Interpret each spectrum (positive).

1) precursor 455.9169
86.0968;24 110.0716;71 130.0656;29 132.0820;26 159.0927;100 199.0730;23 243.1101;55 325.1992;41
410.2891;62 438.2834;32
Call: Low-mass fragments fit 130.0656 C9H8N+, 86.0968 C5H12N+. Possible markers: 130.0656 (indole methylene), 86.0968 (leucine or isoleucine immonium). RT = 3.9 min

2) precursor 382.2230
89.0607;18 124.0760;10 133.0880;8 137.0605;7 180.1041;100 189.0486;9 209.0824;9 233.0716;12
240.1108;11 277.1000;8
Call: Best ion formula, uncertain: C20H32NO6+. Some main peaks are unassigned, so the spectrum may be mixed. RT = 4.1 min

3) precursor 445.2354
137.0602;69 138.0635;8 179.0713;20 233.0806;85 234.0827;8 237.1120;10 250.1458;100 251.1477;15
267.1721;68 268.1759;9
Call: Ion C24H33N2O6+, likely [M+H]+ of C24H32N2O6; structure open. (p = 0.85). RT = 4.2 min.
Assigned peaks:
  179.0713: C10H11O3+
  233.0806: C13H13O4+
  237.1120: C13H17O4+
  250.1458: C17H18N2+•
Candidates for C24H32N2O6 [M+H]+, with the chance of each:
  JBIR-94, COc1cc(CCC(=O)NCCCCNC(=O)CCc2ccc(O)c(OC)c2)ccc1O, p=0.45
  COc1ccc(CCC(=O)NCCCCNC(=O)CCc2ccc(OC)c(O)c2)cc1O (in silico), p=0.04
  not listed, p=0.51

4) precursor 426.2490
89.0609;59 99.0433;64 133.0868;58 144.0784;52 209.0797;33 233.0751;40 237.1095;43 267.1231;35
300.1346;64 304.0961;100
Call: Best ion formula, uncertain: C22H36NO7+. RT = 4.2 min

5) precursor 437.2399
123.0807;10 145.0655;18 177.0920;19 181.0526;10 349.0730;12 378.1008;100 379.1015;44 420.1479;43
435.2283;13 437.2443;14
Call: Unassigned. RT = 4.2 min

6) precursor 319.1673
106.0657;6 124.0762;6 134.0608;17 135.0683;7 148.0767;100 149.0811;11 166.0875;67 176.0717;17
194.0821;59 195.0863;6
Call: Low-mass fragments fit 124.0762 C7H10NO+, 106.0657 C7H8N+. RT = 4.3 min

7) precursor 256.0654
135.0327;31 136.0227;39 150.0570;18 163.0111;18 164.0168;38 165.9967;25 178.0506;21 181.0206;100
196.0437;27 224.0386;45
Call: Precursor loses CH4O to 224.0386, C2H4O2 to 196.0437. RT = 4.3 min

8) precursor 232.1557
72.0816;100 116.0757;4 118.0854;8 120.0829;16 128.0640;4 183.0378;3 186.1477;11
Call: Best ion formula, uncertain: C11H22NO4+. This spectrum alone may not be enough to confirm it. (p = 0.54). RT = 4.4 min.
Assigned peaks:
  72.0816: C4H10N+

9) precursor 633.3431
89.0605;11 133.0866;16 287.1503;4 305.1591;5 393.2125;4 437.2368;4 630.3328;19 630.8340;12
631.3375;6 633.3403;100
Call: Low-mass fragments fit 133.0866 C6H13O3+, 89.0605 C4H9O2+. Possible markers: 133.0866 (polyethylene glycol unit), 89.0605 (polyethylene glycol unit). RT = 4.4 min

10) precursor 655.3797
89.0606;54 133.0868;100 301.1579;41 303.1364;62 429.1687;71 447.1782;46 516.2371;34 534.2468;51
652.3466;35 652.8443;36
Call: Low-mass fragments fit 133.0868 C6H13O3+, 89.0606 C4H9O2+. Possible markers: 133.0868 (polyethylene glycol unit), 89.0606 (polyethylene glycol unit). RT = 4.4 min

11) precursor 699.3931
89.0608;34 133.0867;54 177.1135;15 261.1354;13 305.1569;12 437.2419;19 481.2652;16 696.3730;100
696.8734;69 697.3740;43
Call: Low-mass fragments fit 133.0867 C6H13O3+. Possible markers: 133.0867 (polyethylene glycol unit). RT = 4.4 min

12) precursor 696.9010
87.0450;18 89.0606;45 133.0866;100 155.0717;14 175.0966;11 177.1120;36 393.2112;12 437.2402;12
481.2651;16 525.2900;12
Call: Low-mass fragments fit 133.0866 C6H13O3+, 87.0450 C4H7O2+. Possible markers: 133.0866 (polyethylene glycol unit). RT = 4.5 min

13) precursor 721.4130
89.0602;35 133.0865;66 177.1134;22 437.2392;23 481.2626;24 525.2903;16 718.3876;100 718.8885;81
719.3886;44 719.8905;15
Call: Low-mass fragments fit 133.0865 C6H13O3+, 89.0602 C4H9O2+. Possible markers: 133.0865 (polyethylene glycol unit), 89.0602 (polyethylene glycol unit). RT = 4.5 min

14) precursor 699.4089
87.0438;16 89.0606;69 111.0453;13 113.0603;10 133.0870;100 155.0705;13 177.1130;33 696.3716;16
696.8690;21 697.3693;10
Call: Low-mass fragments fit 155.0705 C8H11O3+, 113.0603 C6H9O2+, 89.0606 C4H9O2+, 87.0438 C4H7O2+. Possible markers: 89.0606 (polyethylene glycol unit). RT = 4.5 min

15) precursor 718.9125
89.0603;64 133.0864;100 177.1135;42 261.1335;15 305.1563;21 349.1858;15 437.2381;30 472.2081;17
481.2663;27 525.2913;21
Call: Low-mass fragments fit 133.0864 C6H13O3+, 89.0603 C4H9O2+. Possible markers: 133.0864 (polyethylene glycol unit), 89.0603 (polyethylene glycol unit). RT = 4.5 min

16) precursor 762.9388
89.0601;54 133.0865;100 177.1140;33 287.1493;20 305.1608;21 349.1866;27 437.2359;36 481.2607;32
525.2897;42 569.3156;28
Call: Low-mass fragments fit 133.0865 C6H13O3+, 89.0601 C4H9O2+. Possible markers: 133.0865 (polyethylene glycol unit), 89.0601 (polyethylene glycol unit). RT = 4.6 min

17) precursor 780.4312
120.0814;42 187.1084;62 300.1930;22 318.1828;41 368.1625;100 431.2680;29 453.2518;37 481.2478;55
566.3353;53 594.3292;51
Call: Ion C40H58N7O9+, likely [M+H]+ of C40H57N7O9; structure open. Likely class: Polypeptides. (p = 0.88). RT = 4.6 min.
Assigned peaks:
  120.0814: C8H10N+
  187.1084: C8H15N2O3+
  481.2478: C31H33N2O3+
  594.3292: C32H44N5O6+

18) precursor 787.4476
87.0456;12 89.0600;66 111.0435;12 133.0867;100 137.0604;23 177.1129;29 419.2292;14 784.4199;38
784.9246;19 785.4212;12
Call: Low-mass fragments fit 133.0867 C6H13O3+, 89.0600 C4H9O2+. Possible markers: 133.0867 (polyethylene glycol unit), 89.0600 (polyethylene glycol unit). RT = 4.6 min

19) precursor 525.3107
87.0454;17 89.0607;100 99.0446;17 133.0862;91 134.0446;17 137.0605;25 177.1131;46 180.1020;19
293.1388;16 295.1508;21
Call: Low-mass fragments fit 133.0862 C6H13O3+, 99.0446 C5H7O2+. Possible markers: 133.0862 (polyethylene glycol unit). RT = 4.6 min

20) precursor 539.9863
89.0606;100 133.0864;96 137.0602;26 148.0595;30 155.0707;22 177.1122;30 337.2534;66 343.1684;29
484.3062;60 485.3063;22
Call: Low-mass fragments fit 155.0707 C8H11O3+, 133.0864 C6H13O3+, 89.0606 C4H9O2+. Possible markers: 133.0864 (polyethylene glycol unit), 89.0606 (polyethylene glycol unit). RT = 4.6 min

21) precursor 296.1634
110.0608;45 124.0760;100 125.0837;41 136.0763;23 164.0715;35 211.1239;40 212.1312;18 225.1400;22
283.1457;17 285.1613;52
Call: Low-mass fragments fit 136.0763 C8H10NO+, 124.0760 C7H10NO+, 110.0608 C6H8NO+. Possible markers: 136.0763 (tyrosine immonium). RT = 4.6 min

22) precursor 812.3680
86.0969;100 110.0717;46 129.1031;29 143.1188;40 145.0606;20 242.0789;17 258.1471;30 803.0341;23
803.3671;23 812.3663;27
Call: Low-mass fragments fit 145.0606 C5H9N2O3+, 143.1188 C7H15N2O+, 129.1031 C6H13N2O+, 86.0969 C5H12N+. Possible markers: 86.0969 (leucine or isoleucine immonium). RT = 4.7 min

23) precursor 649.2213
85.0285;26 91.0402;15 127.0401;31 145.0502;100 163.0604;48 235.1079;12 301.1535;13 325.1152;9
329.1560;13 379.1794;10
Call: Low-mass fragments fit 85.0285 C4H5O2+. RT = 4.8 min

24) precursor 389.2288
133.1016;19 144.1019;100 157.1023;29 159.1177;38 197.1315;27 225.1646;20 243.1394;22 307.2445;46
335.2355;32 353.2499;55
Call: Low-mass fragments fit 159.1177 C12H15+, 133.1016 C10H13+. RT = 4.9 min

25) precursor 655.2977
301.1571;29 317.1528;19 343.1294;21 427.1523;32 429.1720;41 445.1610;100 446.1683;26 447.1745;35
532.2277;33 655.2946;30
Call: Unknown. RT = 5.0 min

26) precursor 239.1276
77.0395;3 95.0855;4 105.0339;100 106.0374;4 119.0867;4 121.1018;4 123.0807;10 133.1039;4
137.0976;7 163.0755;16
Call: Ion C13H19O4+, likely [M+H]+ of C13H18O4; structure open. Likely class: Benzene and substituted derivatives. A better scan would help confirm this. (p = 0.92). RT = 5.0 min.
Assigned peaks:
  105.0339: C7H5O+
  121.1018: C9H13+
  163.0755: C10H11O2+ loss of C3H8O2

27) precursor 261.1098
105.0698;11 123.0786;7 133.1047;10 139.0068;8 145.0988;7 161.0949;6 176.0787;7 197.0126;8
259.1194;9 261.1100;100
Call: Best ion formula, uncertain: C13H18NaO4+. RT = 5.1 min

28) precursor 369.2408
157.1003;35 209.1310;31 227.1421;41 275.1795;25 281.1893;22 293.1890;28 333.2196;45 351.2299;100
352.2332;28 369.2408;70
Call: Precursor loses H2O to 351.2299, 2 H2O to 333.2196. Formula candidates: C22H34NaO3+ (77% of fragment height). RT = 5.3 min

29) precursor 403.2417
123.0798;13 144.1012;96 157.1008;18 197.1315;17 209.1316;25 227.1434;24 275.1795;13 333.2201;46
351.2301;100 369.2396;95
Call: Low-mass fragments fit 157.1008 C12H13+. RT = 5.3 min

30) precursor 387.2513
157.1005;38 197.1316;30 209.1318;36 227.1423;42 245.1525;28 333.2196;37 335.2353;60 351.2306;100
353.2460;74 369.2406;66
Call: Composition C24H35O4+; not identified further. A better scan would help confirm this. (p = 0.91). RT = 5.4 min.
Assigned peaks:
  157.1005: C12H13+
  209.1318: C16H17+
  227.1423: C16H19O+
  351.2306: C24H31O2+ loss of 2 H2O

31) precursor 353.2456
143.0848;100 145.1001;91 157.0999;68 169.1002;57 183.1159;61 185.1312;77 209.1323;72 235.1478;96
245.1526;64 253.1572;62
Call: Unknown. RT = 5.4 min

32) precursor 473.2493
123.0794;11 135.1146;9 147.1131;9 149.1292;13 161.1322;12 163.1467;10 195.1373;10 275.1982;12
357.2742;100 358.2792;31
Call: Low-mass fragments fit 161.1322 C12H17+, 147.1131 C6H15N2O2+. RT = 5.6 min

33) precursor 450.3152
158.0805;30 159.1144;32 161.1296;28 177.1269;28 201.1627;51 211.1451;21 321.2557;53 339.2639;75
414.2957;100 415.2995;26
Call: Precursor loses 2 H2O to 414.2957. RT = 5.8 min

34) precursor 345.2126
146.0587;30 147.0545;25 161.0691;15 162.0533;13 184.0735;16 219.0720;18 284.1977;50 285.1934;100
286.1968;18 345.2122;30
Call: Formula candidates: C15H29N4O5+ (68% of fragment height). RT = 5.8 min

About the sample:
Source: Homo sapiens
Acquired on: maXis
Study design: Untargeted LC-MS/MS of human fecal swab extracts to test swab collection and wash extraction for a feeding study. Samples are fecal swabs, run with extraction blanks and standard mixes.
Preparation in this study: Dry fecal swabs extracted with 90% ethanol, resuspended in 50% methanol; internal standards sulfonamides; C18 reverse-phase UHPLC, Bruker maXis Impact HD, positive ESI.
Sample metadata: method: C18 RP-UHPLC, positive ESI, Bruker maXis Impact HD; extract: 90% ethanol, resuspended in 50% methanol; material: feces (swab extract)
Study: feeding study
